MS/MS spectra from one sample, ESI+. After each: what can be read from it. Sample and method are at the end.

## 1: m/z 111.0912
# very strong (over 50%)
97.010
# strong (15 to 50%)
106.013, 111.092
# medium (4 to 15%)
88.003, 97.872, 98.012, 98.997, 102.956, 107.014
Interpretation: Ion formula probably C6H11N2+. Some main peaks are unassigned, so the spectrum may be mixed. It comes off at 500 s.

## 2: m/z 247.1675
# very strong (over 50%)
124.088 [C6H10N3+ (C6H9N3 lost)]
# medium (4 to 15%)
107.061 [C6H7N2+ (C6H12N4 lost)], 125.087, 125.110, 148.068, 189.117, 190.092, 205.128, 206.142, 207.088, 247.170 [precursor]
Interpretation: Ion formula probably C12H19N6+. A better scan would help confirm this. It comes off at 522 s.

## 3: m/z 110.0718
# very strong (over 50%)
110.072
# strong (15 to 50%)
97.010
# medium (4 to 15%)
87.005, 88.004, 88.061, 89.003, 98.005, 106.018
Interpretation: Ion C5H8N3+, likely [M+H]+ of C5H7N3; structure open. It comes off at 510 s.

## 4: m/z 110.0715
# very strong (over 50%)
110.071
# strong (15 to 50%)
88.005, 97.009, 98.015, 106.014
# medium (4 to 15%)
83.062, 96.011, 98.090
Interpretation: Ion C5H8N3+, likely [M+H]+ of C5H7N3; structure open. It comes off at 519 s.

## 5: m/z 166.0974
# very strong (over 50%)
124.088 [C6H10N3+ (C2H2O lost)], 166.099 [precursor]
# strong (15 to 50%)
120.080
# medium (4 to 15%)
125.077, 148.083
# weak (up to 4%)
80.949, 83.061, 84.042, 104.060, 107.061 [C6H7N2+ (C2H5NO lost)], 121.067, 121.087, 122.067, 123.086, 131.061, 149.073
Interpretation: Ion C8H12N3O+, likely [M+H]+ of C8H11N3O; structure open. It comes off at 530 s.

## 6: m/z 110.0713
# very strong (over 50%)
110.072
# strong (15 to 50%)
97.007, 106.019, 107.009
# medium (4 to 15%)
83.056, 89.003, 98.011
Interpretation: Ion formula probably C5H8N3+. A better scan would help confirm this. It comes off at 515 s.

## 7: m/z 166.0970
# very strong (over 50%)
124.086 [C6H10N3+ (C2H2O lost)], 166.098 [precursor]
# strong (15 to 50%)
120.080, 125.082
# medium (4 to 15%)
80.949, 83.059, 148.091, 149.083
# weak (up to 4%)
82.027, 84.044 [C4H6NO+ (C4H6N2 lost)], 107.067, 120.061, 121.089, 123.089, 125.107, 126.131, 137.104, 164.118
Interpretation: Ion C8H12N3O+, likely [M+H]+ of C8H11N3O; structure open. A better scan would help confirm this. It comes off at 499 s.
Possible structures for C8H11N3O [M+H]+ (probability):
N-(2,5-dimethylpyrimidin-4-yl)acetamide, CC(=O)Nc1nc(C)ncc1C (in silico) 0.07
N-(4,6-dimethylpyrimidin-2-yl)acetamide, CC(=O)Nc1nc(C)cc(C)n1 0.03
something else 0.90

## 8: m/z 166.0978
# very strong (over 50%)
124.088 [C6H10N3+ (C2H2O lost)], 166.099 [precursor]
# strong (15 to 50%)
120.081
# medium (4 to 15%)
125.083, 148.088 [C8H10N3+ (H2O lost)]
# weak (up to 4%)
82.945, 84.047, 109.090, 123.092, 126.080, 131.049, 137.078, 149.059, 149.094
Interpretation: Ion C8H12N3O+, likely [M+H]+ of C8H11N3O; structure open. It comes off at 498 s.

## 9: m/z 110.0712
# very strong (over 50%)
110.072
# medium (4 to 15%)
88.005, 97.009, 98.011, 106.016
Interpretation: Ion formula probably C5H8N3+. A better scan would help confirm this. It comes off at 518 s.

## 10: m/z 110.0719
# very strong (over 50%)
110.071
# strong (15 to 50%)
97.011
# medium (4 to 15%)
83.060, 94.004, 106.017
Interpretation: The ion is C5H8N3+. A better scan would help confirm this. It comes off at 523 s.

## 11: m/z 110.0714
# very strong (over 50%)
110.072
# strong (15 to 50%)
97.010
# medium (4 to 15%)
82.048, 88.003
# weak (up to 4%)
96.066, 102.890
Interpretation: Ion C5H8N3+, likely [M+H]+ of C5H7N3; structure open. It comes off at 526 s.

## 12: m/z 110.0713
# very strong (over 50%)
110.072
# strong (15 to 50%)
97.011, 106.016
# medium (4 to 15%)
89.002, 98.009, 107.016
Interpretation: Ion C5H8N3+, likely [M+H]+ of C5H7N3; structure open. It comes off at 511 s.

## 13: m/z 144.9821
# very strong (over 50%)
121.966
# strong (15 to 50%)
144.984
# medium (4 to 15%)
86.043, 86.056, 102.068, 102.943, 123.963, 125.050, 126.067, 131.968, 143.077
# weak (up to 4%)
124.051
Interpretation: Ion formula probably C2H7ClO3P+. A better scan would help confirm this. Some main peaks are unassigned, so the spectrum may be mixed. It comes off at 534 s.

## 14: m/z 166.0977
# very strong (over 50%)
166.098 [precursor]
# strong (15 to 50%)
120.081, 124.087 [C6H10N3+ (C2H2O lost)]
# medium (4 to 15%)
84.046 [C4H6NO+ (C4H6N2 lost)], 125.081, 148.087 [C8H10N3+ (H2O lost)]
# weak (up to 4%)
80.046, 80.947, 83.062, 107.057, 126.071, 136.092, 137.102, 138.100, 142.086, 149.052, 149.077, 149.097
Interpretation: Ion C8H12N3O+, likely [M+H]+ of C8H11N3O; structure open. A better scan would help confirm this. It comes off at 531 s.
Possible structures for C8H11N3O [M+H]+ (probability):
N-(2,5-dimethylpyrimidin-4-yl)acetamide, CC(=O)Nc1nc(C)ncc1C (in silico) 0.08
CC(=O)Nc1cnc(C)nc1C (in silico) 0.04
CC(=O)Nc1nc(C)cnc1C (in silico) 0.03
something else 0.85

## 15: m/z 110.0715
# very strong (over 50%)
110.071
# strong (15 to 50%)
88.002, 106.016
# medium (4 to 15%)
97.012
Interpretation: Ion C5H8N3+, likely [M+H]+ of C5H7N3; structure open. It comes off at 503 s.

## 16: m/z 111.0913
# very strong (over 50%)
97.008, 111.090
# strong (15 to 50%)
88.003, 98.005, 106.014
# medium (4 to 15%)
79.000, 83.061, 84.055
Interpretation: Small ions: 83.061 C4H7N2+. It comes off at 511 s.

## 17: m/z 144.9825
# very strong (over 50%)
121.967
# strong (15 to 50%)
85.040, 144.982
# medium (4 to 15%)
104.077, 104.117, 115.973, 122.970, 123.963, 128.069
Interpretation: The ion is C2H7ClO3P+. A better scan would help confirm this. Some main peaks are unassigned, so the spectrum may be mixed. It comes off at 536 s.

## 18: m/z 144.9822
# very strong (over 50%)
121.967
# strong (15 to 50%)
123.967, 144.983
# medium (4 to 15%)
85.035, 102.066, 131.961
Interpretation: Likely inorganic or metal-containing ion. It comes off at 537 s.

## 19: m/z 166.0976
# very strong (over 50%)
124.088 [C6H10N3+ (C2H2O lost)], 166.098 [precursor]
# strong (15 to 50%)
120.082
# medium (4 to 15%)
84.044 [C4H6NO+ (C4H6N2 lost)], 148.092
# weak (up to 4%)
80.948, 83.063, 107.062, 108.044, 121.075, 123.093, 125.075, 125.097, 132.038, 148.111, 149.078, 149.107, 150.064
Interpretation: Ion C8H12N3O+, likely [M+H]+ of C8H11N3O; structure open. A better scan would help confirm this. It comes off at 532 s.

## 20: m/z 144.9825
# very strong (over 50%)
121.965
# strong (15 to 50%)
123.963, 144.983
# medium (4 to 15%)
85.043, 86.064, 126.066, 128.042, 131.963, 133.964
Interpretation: Likely inorganic or metal-containing ion. It comes off at 542 s.

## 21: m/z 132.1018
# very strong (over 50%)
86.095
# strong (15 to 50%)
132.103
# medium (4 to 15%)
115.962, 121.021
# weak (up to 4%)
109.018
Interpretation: Ion formula probably C6H14NO2+. A better scan would help confirm this. It comes off at 517 s.

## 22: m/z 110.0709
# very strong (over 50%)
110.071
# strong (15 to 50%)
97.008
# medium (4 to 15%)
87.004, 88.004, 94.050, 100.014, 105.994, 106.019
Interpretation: Ion C5H8N3+, likely [M+H]+ of C5H7N3; structure open. It comes off at 516 s.

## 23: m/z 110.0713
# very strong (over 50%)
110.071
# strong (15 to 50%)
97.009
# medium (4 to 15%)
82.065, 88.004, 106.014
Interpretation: Ion C5H8N3+, likely [M+H]+ of C5H7N3; structure open. It comes off at 528 s.

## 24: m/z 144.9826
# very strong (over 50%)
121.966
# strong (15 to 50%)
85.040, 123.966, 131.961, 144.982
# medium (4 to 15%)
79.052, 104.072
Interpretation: Likely inorganic or metal-containing ion. It comes off at 532 s.

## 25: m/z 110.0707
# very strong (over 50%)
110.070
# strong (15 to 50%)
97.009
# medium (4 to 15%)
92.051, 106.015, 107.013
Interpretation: Ion C5H8N3+, likely [M+H]+ of C5H7N3; structure open. It comes off at 521 s.

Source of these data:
Source: Escherichia coli
Mass spectrometer: maXis 4G
Preparation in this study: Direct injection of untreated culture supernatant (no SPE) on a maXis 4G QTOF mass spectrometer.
Extract: untreated, no SPE
Material: culture supernatant
Setting: American Gut bloom isolates
Method: direct injection, maXis 4G
Title: AMG Bloom Attack untreated supernatant
